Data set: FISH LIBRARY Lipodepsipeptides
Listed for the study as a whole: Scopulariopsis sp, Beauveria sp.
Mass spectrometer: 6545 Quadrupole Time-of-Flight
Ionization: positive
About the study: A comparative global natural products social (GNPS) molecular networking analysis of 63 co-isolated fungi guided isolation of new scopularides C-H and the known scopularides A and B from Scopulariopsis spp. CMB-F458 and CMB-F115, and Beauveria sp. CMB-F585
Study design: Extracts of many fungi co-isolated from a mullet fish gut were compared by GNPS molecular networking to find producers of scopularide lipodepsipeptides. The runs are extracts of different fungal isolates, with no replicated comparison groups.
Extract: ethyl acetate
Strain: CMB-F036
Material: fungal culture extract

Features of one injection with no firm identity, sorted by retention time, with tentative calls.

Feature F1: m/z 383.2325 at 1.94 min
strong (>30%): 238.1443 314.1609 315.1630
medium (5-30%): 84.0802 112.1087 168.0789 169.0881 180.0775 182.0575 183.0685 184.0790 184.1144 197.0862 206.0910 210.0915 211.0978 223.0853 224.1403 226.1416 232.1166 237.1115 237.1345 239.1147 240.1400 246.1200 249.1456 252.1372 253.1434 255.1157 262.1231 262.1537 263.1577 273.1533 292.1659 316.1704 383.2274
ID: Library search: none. Tentative formulas, best first: C23H31N2O3+ 0.22. Small ions: 84.0802 C5H10N+. Commonly read as 84.0802 (lysine or pipecolate immonium), though other structures fit.

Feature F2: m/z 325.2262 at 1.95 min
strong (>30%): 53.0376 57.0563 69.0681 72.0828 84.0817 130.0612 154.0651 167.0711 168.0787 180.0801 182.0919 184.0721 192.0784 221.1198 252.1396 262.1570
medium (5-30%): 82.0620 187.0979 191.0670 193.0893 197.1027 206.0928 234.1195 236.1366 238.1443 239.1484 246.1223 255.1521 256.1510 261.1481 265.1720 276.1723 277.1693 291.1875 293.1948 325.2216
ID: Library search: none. Tentative formulas, best first: C21H29N2O+ 0.58. Assuming C21H29N2O+: main product ions: 291.1875 C20H23N2+, 277.1693 C19H21N2+, 276.1723 C20H22N+, 265.1720 C18H21N2+, 262.1570 C19H20N+, 252.1396 C17H18NO+, 180.0801 C13H10N+, 168.0787 C12H10N+, 154.0651 C11H8N+, 84.0817 C5H10N+, 69.0681 C5H9+, 53.0376 C4H5+.

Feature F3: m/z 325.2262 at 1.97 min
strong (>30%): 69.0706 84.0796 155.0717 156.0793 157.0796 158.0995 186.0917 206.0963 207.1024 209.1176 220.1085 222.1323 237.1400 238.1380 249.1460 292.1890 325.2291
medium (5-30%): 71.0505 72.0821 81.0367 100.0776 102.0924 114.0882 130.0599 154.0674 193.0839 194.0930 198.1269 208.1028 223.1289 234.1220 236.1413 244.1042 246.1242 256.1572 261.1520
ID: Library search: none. No confident formula. Small ions: 84.0796 C5H10N+, 72.0821 C4H10N+, 71.0505 C4H7O+, 69.0706 C5H9+. Commonly read as 84.0796 (lysine or pipecolate immonium), though other structures fit.

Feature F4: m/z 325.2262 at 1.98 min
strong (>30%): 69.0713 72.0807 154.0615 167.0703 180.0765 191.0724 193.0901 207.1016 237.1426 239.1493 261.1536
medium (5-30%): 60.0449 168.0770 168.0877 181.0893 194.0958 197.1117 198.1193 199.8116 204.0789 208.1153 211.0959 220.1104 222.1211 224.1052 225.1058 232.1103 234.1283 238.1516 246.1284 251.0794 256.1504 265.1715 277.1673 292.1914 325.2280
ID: Best ion formula, uncertain: C21H29N2O+. Much of the strong signal is not assigned to this ion.

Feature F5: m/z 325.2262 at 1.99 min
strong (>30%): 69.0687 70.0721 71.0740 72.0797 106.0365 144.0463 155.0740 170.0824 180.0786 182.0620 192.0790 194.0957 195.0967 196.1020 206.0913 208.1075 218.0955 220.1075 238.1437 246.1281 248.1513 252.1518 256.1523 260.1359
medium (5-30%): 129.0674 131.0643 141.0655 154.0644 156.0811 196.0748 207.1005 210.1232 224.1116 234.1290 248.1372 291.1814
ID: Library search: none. No confident formula. Small ions: 72.0797 C4H10N+, 69.0687 C5H9+.

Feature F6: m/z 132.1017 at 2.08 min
strong (>30%): 58.0656 [C3H8N+ (C3H6O2 lost)]
medium (5-30%): 51.0222 [C4H3+ (C2H11NO2 lost)] 55.9355 56.0488 [C3H6N+ (C3H8O2 lost)] 59.0706 62.9265
weak (<5%): 51.9409 64.0310 65.0371 78.0344 89.0384
ID: Ion C6H14NO2+, likely [M+H]+ of C6H13NO2; structure open.
Candidates, with the chance of each: Alanine betaine, CC(C(=O)[O-])[N+](C)(C)C as [M+H]+, p=32%; (2-methoxy-2-oxoethyl)-trimethylazanium, COC(=O)C[N+](C)(C)C as [M]+, p=7%; Beta-alanine betaine, C[N+](C)(C)CCC(=O)[O-] as [M+H]+, p=4%; (3-hydroxy-2-oxopropyl)-trimethylazanium, C[N+](C)(C)CC(=O)CO as [M]+, p=4%; something else, p=53%

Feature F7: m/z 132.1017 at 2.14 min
strong (>30%): 58.0648 [C3H8N+ (C3H6O2 lost)]
medium (5-30%): 51.0232 [C4H3+ (C2H11NO2 lost)] 55.0201 56.0488 [C3H6N+ (C3H8O2 lost)] 59.0676 77.0385 117.9042
weak (<5%): 65.0372 115.0532
ID: Ion C6H14NO2+, likely [M+H]+ of C6H13NO2; structure open.
Candidates, with the chance of each: Alanine betaine, CC(C(=O)[O-])[N+](C)(C)C as [M+H]+, p=33%; (2-methoxy-2-oxoethyl)-trimethylazanium, COC(=O)C[N+](C)(C)C as [M]+, p=7%; Beta-alanine betaine, C[N+](C)(C)CCC(=O)[O-] as [M+H]+, p=4%; (3-hydroxy-2-oxopropyl)-trimethylazanium, C[N+](C)(C)CC(=O)CO as [M]+, p=4%; something else, p=52%

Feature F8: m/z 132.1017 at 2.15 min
strong (>30%): 58.0655 [C3H8N+ (C3H6O2 lost)]
medium (5-30%): 51.0226 [C4H3+ (C2H11NO2 lost)] 56.0484 [C3H6N+ (C3H8O2 lost)] 59.0737 77.0392
weak (<5%): 55.9342
ID: Ion C6H14NO2+, likely [M+H]+ of C6H13NO2; structure open.
Candidates, with the chance of each: Alanine betaine, CC(C(=O)[O-])[N+](C)(C)C as [M+H]+, p=33%; (2-methoxy-2-oxoethyl)-trimethylazanium, COC(=O)C[N+](C)(C)C as [M]+, p=7%; Beta-alanine betaine, C[N+](C)(C)CCC(=O)[O-] as [M+H]+, p=4%; (3-hydroxy-2-oxopropyl)-trimethylazanium, C[N+](C)(C)CC(=O)CO as [M]+, p=4%; something else, p=52%

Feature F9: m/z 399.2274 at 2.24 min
strong (>30%): 69.0704 [C5H9+]
medium (5-30%): 70.0724 201.1051 201.1336 243.1468 [C15H19N2O+] 297.1949 [C19H25N2O+]
weak (<5%): 200.1061 [C13H14NO+] 228.1270 237.1001 241.1309 244.1501 340.2072
ID: [M+H]+ of C23H30N2O4; best candidate, uncertain: Secofumigaclavine B, C=CC(C)(C)C(=O)Nc1cccc2c1C(=O)CC1C2C(OC(C)=O)C(C)CN1C.
Candidates for C23H30N2O4 [M+H]+, with the chance of each: Secofumigaclavine B, C=CC(C)(C)C(=O)Nc1cccc2c1C(=O)CC1C2C(OC(C)=O)C(C)CN1C, p=62%; something else, p=38%

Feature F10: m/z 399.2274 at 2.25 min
strong (>30%): 69.0699 [C5H9+]
medium (5-30%): 70.0736 71.0849 [C5H11+] 97.0628 [C6H9O+] 199.1275 201.1086 202.1002 225.1334 241.1300 242.1346 243.1465 [C15H19N2O+] 297.1949 [C19H25N2O+] 339.2062 [C21H27N2O2+ (C2H4O2 lost)]
weak (<5%): 67.0540 96.0801 184.1055 187.1184 196.0848 200.1072 201.1365 210.1162 228.1195 251.1480 281.1607 295.1764
ID: [M+H]+ of C23H30N2O4; best candidate, uncertain: Secofumigaclavine B, C=CC(C)(C)C(=O)Nc1cccc2c1C(=O)CC1C2C(OC(C)=O)C(C)CN1C. A better scan would help confirm this.
Candidates for C23H30N2O4 [M+H]+, with the chance of each: Secofumigaclavine B, C=CC(C)(C)C(=O)Nc1cccc2c1C(=O)CC1C2C(OC(C)=O)C(C)CN1C, p=60%; something else, p=40%

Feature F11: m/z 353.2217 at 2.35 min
strong (>30%): 182.0822 183.0860 223.1252 224.1289 263.1518 [C18H19N2+ (C4H10O2 lost)] 277.1743 278.1742
medium (5-30%): 69.0713 [C5H9+] 77.0355 107.0493 [C7H7O+] 131.0784 153.0579 173.1302 [C13H17+] 178.1216 [C11H16NO+] 180.0759 181.0789 194.1000 196.1108 [C14H14N+] 198.1333 205.0747 207.1053 209.1028 211.1164 219.0099 221.1160 236.1370 237.1370 [C16H17N2+] 249.1383 [C17H17N2+] 250.1209 [C17H16NO+] 251.1484 252.1539 261.1461 264.1525 279.1839 [C19H23N2+ (C3H6O2 lost)] 293.2004 [C20H25N2+ (C2H4O2 lost)] 322.2033
ID: Best ion formula, uncertain: C22H29N2O2+.

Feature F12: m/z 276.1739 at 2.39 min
strong (>30%): 191.0764 192.0811 [C14H10N+ (C6H12 lost)] 206.0966 [C15H12N+ (C5H10 lost)] 217.0892 218.0959 [C16H12N+ (C4H10 lost)] 220.1111 [C16H14N+ (C4H8 lost)] 231.1029 232.1139 [C17H14N+ (C3H8 lost)] 244.1123 246.1275 [C18H16N+ (C2H6 lost)] 260.1442 [C19H18N+ (CH4 lost)]
medium (5-30%): 69.0708 [C5H9+] 129.0610 151.0538 [C12H7+] 167.0713 179.0801 193.0816 194.0957 [C14H12N+ (C6H10 lost)] 204.0784 [C15H10N+ (C5H12 lost)] 205.0867 207.0971 208.0871 219.0980 221.1175 230.0977 233.1113 234.1273 [C17H16N+ (C3H6 lost)] 245.1220 247.1300 248.1359 261.1453
weak (<5%): 93.0676 [C7H9+] 165.0664 203.0897 235.1310
ID: Ion C20H22N+, likely [M+H]+ of C20H21N; structure open. A better scan would help confirm this.

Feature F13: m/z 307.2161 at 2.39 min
strong (>30%): 167.0718 194.0926 206.0920 223.1228 [C15H15N2+ (C6H12 lost)] 234.1264 [C17H16N+ (C4H11N lost)] 235.1263 237.1355 [C16H17N2+ (C5H10 lost)] 238.1464 250.1500 277.1682 [C19H21N2+ (C2H6 lost)] 291.1838 [C20H23N2+ (CH4 lost)]
medium (5-30%): 69.0697 [C5H9+] 84.0818 [C5H10N+] 94.0634 [C6H8N+] 153.0542 156.0767 168.0786 [C12H10N+] 181.0770 [C12H9N2+] 183.0855 195.0937 196.0971 205.0897 207.0955 208.1120 [C15H14N+ (C6H13N lost)] 209.1147 218.0961 221.1239 222.1019 222.1199 231.1038 236.1325 239.1447 246.1251 249.1400 [C17H17N2+ (C4H10 lost)] 265.1653 292.1908
ID: Best ion formula, uncertain: C21H27N2+.

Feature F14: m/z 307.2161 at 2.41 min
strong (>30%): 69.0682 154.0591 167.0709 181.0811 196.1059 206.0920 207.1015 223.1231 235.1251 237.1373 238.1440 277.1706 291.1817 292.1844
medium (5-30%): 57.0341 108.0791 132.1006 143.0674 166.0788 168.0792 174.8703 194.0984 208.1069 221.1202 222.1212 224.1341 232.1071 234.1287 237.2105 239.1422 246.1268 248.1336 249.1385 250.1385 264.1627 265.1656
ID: Best ion formula, uncertain: C21H27N2+.

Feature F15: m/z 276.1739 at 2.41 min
strong (>30%): 191.0678 192.0783 [C14H10N+ (C6H12 lost)] 204.0761 205.0885 206.0934 [C15H12N+ (C5H10 lost)] 218.0940 [C16H12N+ (C4H10 lost)] 220.1146 221.1181 231.1025 232.1091 [C17H14N+ (C3H8 lost)] 234.1273 [C17H16N+ (C3H6 lost)] 244.1100 246.1267 [C18H16N+ (C2H6 lost)] 247.1263 260.1415 [C19H18N+ (CH4 lost)]
medium (5-30%): 69.0687 [C5H9+] 104.9586 141.0631 165.0643 166.0653 [C12H8N+] 172.8741 180.0821 [C13H10N+ (C7H12 lost)] 181.0827 182.0968 [C13H12N+ (C7H10 lost)] 193.0898 202.0839 207.0974 216.0806 217.0856 230.0946 233.1152 235.1292 245.1163 249.1422 259.1260 261.1416
ID: Ion C20H22N+, likely [M+H]+ of C20H21N; structure open. A better scan would help confirm this.

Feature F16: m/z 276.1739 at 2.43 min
strong (>30%): 191.0746 192.0812 [C14H10N+ (C6H12 lost)] 204.0840 205.0915 206.0959 [C15H12N+ (C5H10 lost)] 207.0984 231.1021 244.1107 245.1197 246.1266 [C18H16N+ (C2H6 lost)] 247.1286 260.1426 [C19H18N+ (CH4 lost)] 261.1484
medium (5-30%): 57.0689 [C4H9+] 79.0558 [C6H7+] 142.0630 [C10H8N+] 165.0721 180.0812 [C13H10N+ (C7H12 lost)] 181.0880 182.0901 193.0851 196.1111 [C14H14N+ (C6H8 lost)] 202.0769 215.0850 216.0840 217.0896 218.0991 219.1011 220.1121 [C16H14N+ (C4H8 lost)] 221.1204 222.1231 230.0941 232.1131 [C17H14N+ (C3H8 lost)] 233.1198 234.1266 [C17H16N+ (C3H6 lost)] 235.1340
ID: Ion C20H22N+, likely [M+H]+ of C20H21N; structure open.
